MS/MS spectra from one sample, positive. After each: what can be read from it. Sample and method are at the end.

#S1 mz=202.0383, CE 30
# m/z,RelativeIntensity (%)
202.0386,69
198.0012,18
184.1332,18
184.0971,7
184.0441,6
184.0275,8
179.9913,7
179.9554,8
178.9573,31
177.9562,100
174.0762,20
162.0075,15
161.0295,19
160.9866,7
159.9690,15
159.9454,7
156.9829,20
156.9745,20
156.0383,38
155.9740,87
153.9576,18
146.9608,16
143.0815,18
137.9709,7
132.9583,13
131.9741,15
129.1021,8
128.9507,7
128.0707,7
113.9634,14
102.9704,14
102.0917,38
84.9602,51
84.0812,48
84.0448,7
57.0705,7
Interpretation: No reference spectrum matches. Formula: undetermined. Low-mass fragments fit 84.0448 C4H6NO+, 57.0705 C4H9+. The spectrum may be mixed. It comes off at 74 s.

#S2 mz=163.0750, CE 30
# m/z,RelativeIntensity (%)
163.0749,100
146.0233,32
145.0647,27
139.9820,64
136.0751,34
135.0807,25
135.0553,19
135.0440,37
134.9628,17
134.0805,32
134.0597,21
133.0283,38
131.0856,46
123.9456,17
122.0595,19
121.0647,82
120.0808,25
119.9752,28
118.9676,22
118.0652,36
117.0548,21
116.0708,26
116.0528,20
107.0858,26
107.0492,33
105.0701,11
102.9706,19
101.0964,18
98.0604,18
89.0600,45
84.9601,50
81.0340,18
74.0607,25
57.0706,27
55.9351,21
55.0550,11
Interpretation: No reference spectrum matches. Formula: undetermined. Mass differences fit H2O to 145.0647, CO to 135.0807, C2H4 to 135.0440, C2H2O to 121.0647. Low-mass fragments fit 145.0647 C10H9O+, 135.0807 C9H11O+, 134.0597 C8H8NO+, 131.0856 C10H11+, 121.0647 C8H9O+, 118.0652 C8H8N+, 107.0858 C8H11+, 107.0492 C7H7O+, 105.0701 C8H9+, 101.0964 C6H13O+, 89.0600 C4H9O2+, 81.0340 C5H5O+. The spectrum may be mixed. It comes off at 55 s.

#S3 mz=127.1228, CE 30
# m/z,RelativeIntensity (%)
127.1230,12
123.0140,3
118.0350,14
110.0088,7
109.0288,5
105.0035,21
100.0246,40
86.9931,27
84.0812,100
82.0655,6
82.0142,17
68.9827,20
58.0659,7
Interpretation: Best ion formula, uncertain: C7H15N2+. Another ion of the same compound would help confirm this. The spectrum may be mixed. It comes off at 74 s.

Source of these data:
Source: Mus musculus
Acquired on: Thermo Q Exactive Orbitrap
Study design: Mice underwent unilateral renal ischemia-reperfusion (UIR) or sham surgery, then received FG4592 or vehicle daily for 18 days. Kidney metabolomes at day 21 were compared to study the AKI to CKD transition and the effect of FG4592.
Strain: C57BL/6
Time: day 21 after surgery
Material: kidney
Method: positive mode
Treatment: unilateral ischemia-reperfusion (UIR)
Title: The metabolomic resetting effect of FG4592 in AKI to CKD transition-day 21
